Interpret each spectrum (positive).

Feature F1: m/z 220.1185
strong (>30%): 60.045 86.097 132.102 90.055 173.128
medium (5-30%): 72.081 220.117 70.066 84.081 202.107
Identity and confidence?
Tentatively pantothenic acid, CC(C)(CO)C(O)C(=O)NCCC(=O)O (C9H17NO5, [M+H]+). (p = 0.58). Eluted at 0.7 min.
Fragment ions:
60.045: C2H6NO+
70.066: C4H8N+
72.081: C4H10N+
84.081: C5H10N+
86.097: C5H12N+
90.055: C3H8NO2+
132.102: C6H14NO2+
202.107: C9H16NO4+
220.117: precursor
Ranked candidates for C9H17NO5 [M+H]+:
58% pantothenic acid, CC(C)(CO)C(O)C(=O)NCCC(=O)O
42% other

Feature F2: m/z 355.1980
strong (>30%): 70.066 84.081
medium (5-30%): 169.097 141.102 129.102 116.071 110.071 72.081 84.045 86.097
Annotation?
Likely formula C16H26N4O5 ([M+H]+, ion C16H27N4O5+). (p = 0.77). Eluted at 0.7 min.
Fragment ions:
70.066: C4H8N+
72.081: C4H10N+
84.045: C4H6NO+
84.081: C5H10N+
86.097: C5H12N+
110.071: C5H8N3+
116.071: C5H10NO2+
129.102: C6H13N2O+
141.102: C7H13N2O+
169.097: C8H13N2O2+

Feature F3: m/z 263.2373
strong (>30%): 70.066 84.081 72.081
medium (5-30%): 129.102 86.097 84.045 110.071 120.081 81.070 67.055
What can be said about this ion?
Low-mass fragments fit 81.070 C6H9+, 67.055 C5H7+. Eluted at 0.7 min.

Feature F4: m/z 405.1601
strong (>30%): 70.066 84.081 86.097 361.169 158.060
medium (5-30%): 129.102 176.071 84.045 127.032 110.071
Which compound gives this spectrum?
Low-mass fragments fit 86.097 C5H12N+, 84.081 C5H10N+, 84.045 C4H6NO+, 70.066 C4H8N+. Often a marker: 86.097 (leucine or isoleucine immonium), 84.081 (lysine or pipecolate immonium), 84.045 (glutamate or glutamine fragment); isomers are possible. Candidate ion formulas, none certain: C19H25N4O4S+ (score 0.14, explains 100%). Eluted at 0.8 min.

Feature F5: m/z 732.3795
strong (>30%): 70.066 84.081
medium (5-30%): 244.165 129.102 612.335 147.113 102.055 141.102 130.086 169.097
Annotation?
Low-mass fragments fit 147.113 C6H15N2O2+, 102.055 C4H8NO2+, 84.081 C5H10N+, 70.066 C4H8N+. Often a marker: 84.081 (lysine or pipecolate immonium), 70.066 (proline immonium); isomers are possible. Eluted at 0.8 min.

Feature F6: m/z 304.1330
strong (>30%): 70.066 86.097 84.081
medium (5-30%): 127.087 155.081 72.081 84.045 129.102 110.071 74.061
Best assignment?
Candidate ion formulas, none certain: C12H22N3O4S+ (score 0.50, explains 97%). The first would be C12H21N3O4S as [M+H]+. Assuming C12H22N3O4S+: fragment formulas: 155.081 C7H11N2O2+, 129.102 C6H13N2O+, 127.087 C6H11N2O+, 110.071 C5H8N3+, 86.097 C5H12N+, 84.081 C5H10N+, 84.045 C4H6NO+, 74.061 C3H8NO+, 72.081 C4H10N+, 70.066 C4H8N+. Eluted at 0.8 min.

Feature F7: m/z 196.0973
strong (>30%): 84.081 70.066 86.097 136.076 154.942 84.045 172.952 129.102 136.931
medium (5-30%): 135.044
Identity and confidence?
Tentative composition C10H14NO3+. Another ion of the same compound would help confirm this. (p = 0.75). Eluted at 0.8 min.
Fragment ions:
70.066: C4H8N+
84.045: C4H6NO+
84.081: C5H10N+
135.044: C8H7O2+
136.076: C8H10NO+

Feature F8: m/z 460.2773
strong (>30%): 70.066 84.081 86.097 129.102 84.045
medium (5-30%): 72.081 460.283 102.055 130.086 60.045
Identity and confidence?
Low-mass fragments fit 102.055 C4H8NO2+, 86.097 C5H12N+, 84.081 C5H10N+, 84.045 C4H6NO+, 72.081 C4H10N+, 70.066 C4H8N+, 60.045 C2H6NO+. Often a marker: 86.097 (leucine or isoleucine immonium), 84.081 (lysine or pipecolate immonium), 84.045 (glutamate or glutamine fragment); isomers are possible. Eluted at 0.8 min.

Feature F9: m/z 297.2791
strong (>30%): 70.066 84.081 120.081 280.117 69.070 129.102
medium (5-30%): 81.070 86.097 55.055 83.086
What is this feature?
Low-mass fragments fit 86.097 C5H12N+, 84.081 C5H10N+, 83.086 C6H11+, 81.070 C6H9+, 70.066 C4H8N+, 69.070 C5H9+, 55.055 C4H7+. Often a marker: 86.097 (leucine or isoleucine immonium), 84.081 (lysine or pipecolate immonium), 70.066 (proline immonium); isomers are possible. Eluted at 0.8 min.

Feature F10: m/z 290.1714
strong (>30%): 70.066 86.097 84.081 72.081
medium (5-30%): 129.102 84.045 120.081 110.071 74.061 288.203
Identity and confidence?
Tentative composition C12H24N3O5+. (p = 0.69). Eluted at 0.8 min.
Fragment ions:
70.066: C4H8N+
72.081: C4H10N+
74.061: C3H8NO+
84.045: C4H6NO+
84.081: C5H10N+
86.097: C5H12N+
110.071: C5H8N3+
120.081: C8H10N+
129.102: C6H13N2O+

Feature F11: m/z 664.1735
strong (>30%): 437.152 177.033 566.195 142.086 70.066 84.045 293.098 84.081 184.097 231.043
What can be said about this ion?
Low-mass fragments fit 84.081 C5H10N+, 84.045 C4H6NO+, 70.066 C4H8N+. Often a marker: 84.081 (lysine or pipecolate immonium), 84.045 (glutamate or glutamine fragment), 70.066 (proline immonium); isomers are possible. Eluted at 0.8 min.

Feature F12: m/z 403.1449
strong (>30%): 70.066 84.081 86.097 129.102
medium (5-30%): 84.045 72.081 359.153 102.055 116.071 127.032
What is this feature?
Low-mass fragments fit 116.071 C5H10NO2+, 102.055 C4H8NO2+, 86.097 C5H12N+, 84.081 C5H10N+, 84.045 C4H6NO+, 72.081 C4H10N+, 70.066 C4H8N+. Often a marker: 86.097 (leucine or isoleucine immonium), 84.081 (lysine or pipecolate immonium), 84.045 (glutamate or glutamine fragment); isomers are possible. Eluted at 0.9 min.

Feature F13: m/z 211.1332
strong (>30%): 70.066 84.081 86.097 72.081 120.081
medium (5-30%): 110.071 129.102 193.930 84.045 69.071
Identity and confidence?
Low-mass fragments fit 86.097 C5H12N+, 72.081 C4H10N+, 69.071 C5H9+. Often a marker: 86.097 (leucine or isoleucine immonium); isomers are possible. Eluted at 0.9 min.

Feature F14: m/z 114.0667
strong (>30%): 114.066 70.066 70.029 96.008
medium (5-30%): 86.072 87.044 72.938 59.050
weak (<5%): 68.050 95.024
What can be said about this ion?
Tentative composition C4H8N3O+. Eluted at 0.9 min.

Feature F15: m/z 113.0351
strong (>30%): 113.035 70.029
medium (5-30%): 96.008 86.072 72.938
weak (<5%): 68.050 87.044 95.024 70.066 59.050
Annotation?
Likely Uracil, O=c1cc[nH]c(=O)[nH]1 (C4H4N2O2, [M+H]+). (p = 0.75). Eluted at 0.9 min.
Fragment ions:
70.029: C3H4NO+
95.024: C4H3N2O+
96.008: C4H2NO2+
113.035: precursor
Ranked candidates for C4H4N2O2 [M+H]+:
75% Uracil, O=c1cc[nH]c(=O)[nH]1
25% other

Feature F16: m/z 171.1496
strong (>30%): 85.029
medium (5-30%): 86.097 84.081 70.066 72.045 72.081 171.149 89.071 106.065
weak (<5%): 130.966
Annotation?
Tentative composition C9H19N2O+. This scan alone may not settle the call. Some main peaks are unassigned, so the spectrum may be mixed. Eluted at 0.9 min.

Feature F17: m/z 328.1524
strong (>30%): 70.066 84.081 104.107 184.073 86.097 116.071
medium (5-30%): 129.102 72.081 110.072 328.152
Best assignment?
Tentatively the lipid LPC 4:0 (C12H26NO7P, [M+H]+). This scan alone may not settle the call. (p = 0.56). Eluted at 0.9 min.
Fragment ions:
70.066: C4H8N+
72.081: C4H10N+
84.081: C5H10N+
86.097: C5H12N+
104.107: C5H14NO+
116.071: C5H10NO2+
184.073: C5H15NO4P+
328.152: precursor

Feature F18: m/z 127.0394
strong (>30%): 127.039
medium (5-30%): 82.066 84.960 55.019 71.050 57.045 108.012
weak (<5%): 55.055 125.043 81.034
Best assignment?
Tentative composition C6H7O3+. Eluted at 1.0 min.

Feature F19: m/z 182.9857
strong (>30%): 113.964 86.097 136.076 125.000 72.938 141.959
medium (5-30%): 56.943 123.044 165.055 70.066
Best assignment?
Reads as iron adduct ion (FeC5H7N2O2+). (p = 0.93). Eluted at 1.0 min.

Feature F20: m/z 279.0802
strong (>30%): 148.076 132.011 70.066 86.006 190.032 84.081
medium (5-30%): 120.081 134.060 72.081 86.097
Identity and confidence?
Tentatively O=C(O)C1CSC(Cc2c[nH]c3ccc(O)cc23)N1 (C13H14N2O3S, [M+H]+). Likely class: Carboxylic acids and derivatives. (p = 0.69). Eluted at 1.0 min.
Fragment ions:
70.066: C4H8N+
72.081: C4H10N+
84.081: C5H10N+
86.006: C3H4NS+
120.081: C8H10N+
132.011: C4H6NO2S+
134.060: C8H8NO+
148.076: C9H10NO+
190.032: C10H8NOS+
Ranked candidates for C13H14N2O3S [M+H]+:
69% O=C(O)C1CSC(Cc2c[nH]c3ccc(O)cc23)N1
31% other

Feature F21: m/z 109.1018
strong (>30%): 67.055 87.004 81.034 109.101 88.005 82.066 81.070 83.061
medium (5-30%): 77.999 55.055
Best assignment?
Tentative composition C8H13+. This scan alone may not settle the call. Eluted at 1.0 min.

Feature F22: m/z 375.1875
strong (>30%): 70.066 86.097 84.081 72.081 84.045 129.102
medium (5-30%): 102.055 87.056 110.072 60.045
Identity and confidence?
Likely formula C15H26N4O7 ([M+H]+, ion C15H27N4O7+). (p = 0.80). Eluted at 1.0 min.
Fragment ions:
60.045: C2H6NO+
70.066: C4H8N+
72.081: C4H10N+
84.045: C4H6NO+
84.081: C5H10N+
86.097: C5H12N+
87.056: C3H7N2O+
102.055: C4H8NO2+
110.072: C5H8N3+
129.102: C6H13N2O+
Ranked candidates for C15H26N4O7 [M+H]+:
7% Gln-Asp-Ile, CCC(C)C(NC(=O)C(CC(=O)O)NC(=O)C(N)CCC(N)=O)C(=O)O
3% Asn-Glu-Ile, CCC(C)C(NC(=O)C(CCC(=O)O)NC(=O)C(N)CC(N)=O)C(=O)O
90% other

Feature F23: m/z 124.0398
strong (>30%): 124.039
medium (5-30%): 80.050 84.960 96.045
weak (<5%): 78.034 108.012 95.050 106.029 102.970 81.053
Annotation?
Likely nicotinic acid, O=C(O)c1cccnc1 or a close isomer (C6H5NO2, [M+H]+). Likely class: Pyridines and derivatives. (p = 0.71). Eluted at 1.0 min.
Fragment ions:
78.034: C5H4N+
80.050: C5H6N+
96.045: C5H6NO+
106.029: C6H4NO+
124.039: precursor
Ranked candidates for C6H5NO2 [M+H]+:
46% nicotinic acid, O=C(O)c1cccnc1
54% other

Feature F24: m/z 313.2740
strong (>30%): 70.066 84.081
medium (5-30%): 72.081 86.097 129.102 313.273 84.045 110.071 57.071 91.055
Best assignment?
Low-mass fragments fit 91.055 C7H7+, 86.097 C5H12N+, 84.081 C5H10N+, 84.045 C4H6NO+, 72.081 C4H10N+, 70.066 C4H8N+, 57.071 C4H9+. Often a marker: 86.097 (leucine or isoleucine immonium), 84.081 (lysine or pipecolate immonium), 84.045 (glutamate or glutamine fragment); isomers are possible. Eluted at 1.0 min.

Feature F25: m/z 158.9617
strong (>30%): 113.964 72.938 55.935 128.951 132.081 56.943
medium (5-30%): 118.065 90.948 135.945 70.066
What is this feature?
Likely inorganic or metal-containing ion. (p = 0.80). Eluted at 1.0 min.

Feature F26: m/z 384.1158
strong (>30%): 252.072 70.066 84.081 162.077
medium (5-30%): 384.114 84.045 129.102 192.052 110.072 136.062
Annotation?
Likely S-N6-succinyladenosine, O=C(O)CC(Nc1ncnc2c1ncn2C1OC(CO)C(O)C1O)C(=O)O (C14H17N5O8, [M+H]+). (p = 0.86). Eluted at 1.0 min.
Fragment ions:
70.066: C4H8N+
84.045: C4H6NO+
84.081: C5H10N+
110.072: C5H8N3+
129.102: C6H13N2O+
384.114: precursor
Ranked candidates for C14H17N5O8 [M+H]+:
86% S-N6-succinyladenosine, O=C(O)CC(Nc1ncnc2c1ncn2C1OC(CO)C(O)C1O)C(=O)O
14% other

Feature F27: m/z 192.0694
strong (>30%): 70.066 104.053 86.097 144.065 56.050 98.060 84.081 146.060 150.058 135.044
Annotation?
Likely N-acetyl-dl-methionine, CSCCC(NC(C)=O)C(=O)O (C7H13NO3S, [M+H]+). This scan alone may not settle the call. (p = 0.89). Eluted at 1.1 min.
Fragment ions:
56.050: C3H6N+
70.066: C4H8N+
84.081: C5H10N+
86.097: C5H12N+
98.060: C5H8NO+
104.053: C4H10NS+
144.065: C6H10NO3+
150.058: C5H12NO2S+
Ranked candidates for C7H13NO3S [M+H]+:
89% N-acetyl-dl-methionine, CSCCC(NC(C)=O)C(=O)O
11% other

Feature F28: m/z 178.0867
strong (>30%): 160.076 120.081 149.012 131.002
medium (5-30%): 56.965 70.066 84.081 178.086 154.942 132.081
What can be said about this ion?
Likely 5-Hydroxytryptophol, OCCc1c[nH]c2ccc(O)cc12 (C10H11NO2, [M+H]+). Eluted at 1.1 min.

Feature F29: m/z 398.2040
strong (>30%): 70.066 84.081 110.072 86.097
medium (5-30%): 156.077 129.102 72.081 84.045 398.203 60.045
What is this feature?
Tentative composition C17H28N5O6+. (p = 0.66). Eluted at 1.1 min.
Fragment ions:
60.045: C2H6NO+
70.066: C4H8N+
72.081: C4H10N+
84.045: C4H6NO+
84.081: C5H10N+
86.097: C5H12N+
110.072: C5H8N3+
129.102: C6H13N2O+
156.077: C6H10N3O2+
398.203: precursor

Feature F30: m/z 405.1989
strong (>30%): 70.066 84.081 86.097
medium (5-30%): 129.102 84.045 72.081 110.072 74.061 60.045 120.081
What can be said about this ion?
Likely formula C16H28N4O8 ([M+H]+, ion C16H29N4O8+). This scan alone may not settle the call. (p = 0.78). Eluted at 1.1 min.
Fragment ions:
60.045: C2H6NO+
70.066: C4H8N+
72.081: C4H10N+
74.061: C3H8NO+
84.045: C4H6NO+
84.081: C5H10N+
86.097: C5H12N+
110.072: C5H8N3+
120.081: C8H10N+
129.102: C6H13N2O+

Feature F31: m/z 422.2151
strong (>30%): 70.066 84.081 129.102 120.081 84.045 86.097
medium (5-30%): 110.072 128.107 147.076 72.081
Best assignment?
Tentative composition C17H32N3O9+. This scan alone may not settle the call. (p = 0.68). Eluted at 1.1 min.
Fragment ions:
70.066: C4H8N+
72.081: C4H10N+
84.045: C4H6NO+
84.081: C5H10N+
86.097: C5H12N+
110.072: C5H8N3+
120.081: C8H10N+
128.107: C7H14NO+
129.102: C6H13N2O+
147.076: C5H11N2O3+

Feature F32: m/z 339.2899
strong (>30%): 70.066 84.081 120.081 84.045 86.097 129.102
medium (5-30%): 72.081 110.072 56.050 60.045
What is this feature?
Low-mass fragments fit 120.081 C8H10N+, 86.097 C5H12N+, 84.081 C5H10N+, 84.045 C4H6NO+, 72.081 C4H10N+, 70.066 C4H8N+, 60.045 C2H6NO+, 56.050 C3H6N+. Often a marker: 120.081 (phenylalanine immonium), 86.097 (leucine or isoleucine immonium), 84.081 (lysine or pipecolate immonium); isomers are possible. Eluted at 1.1 min.

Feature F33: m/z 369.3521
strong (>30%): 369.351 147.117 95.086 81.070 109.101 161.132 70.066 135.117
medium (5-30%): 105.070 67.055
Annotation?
Low-mass fragments fit 161.132 C12H17+, 147.117 C11H15+, 135.117 C10H15+, 109.101 C8H13+, 105.070 C8H9+, 95.086 C7H11+, 81.070 C6H9+, 70.066 C4H8N+, 67.055 C5H7+. Often a marker: 70.066 (proline immonium); isomers are possible. Eluted at 1.1 min.

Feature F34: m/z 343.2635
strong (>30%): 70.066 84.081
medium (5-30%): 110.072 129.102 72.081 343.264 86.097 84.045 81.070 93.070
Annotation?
Low-mass fragments fit 93.070 C7H9+, 86.097 C5H12N+, 84.081 C5H10N+, 84.045 C4H6NO+, 81.070 C6H9+, 72.081 C4H10N+, 70.066 C4H8N+. Often a marker: 86.097 (leucine or isoleucine immonium), 84.081 (lysine or pipecolate immonium), 84.045 (glutamate or glutamine fragment); isomers are possible. Eluted at 1.1 min.

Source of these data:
Species: Mus musculus
MS platform: Q Exactive Plus
Health: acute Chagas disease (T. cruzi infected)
Time: 10 days of treatment
Material: large intestine tissue
Treatment: carnitine
Intestine segment position: A
Study: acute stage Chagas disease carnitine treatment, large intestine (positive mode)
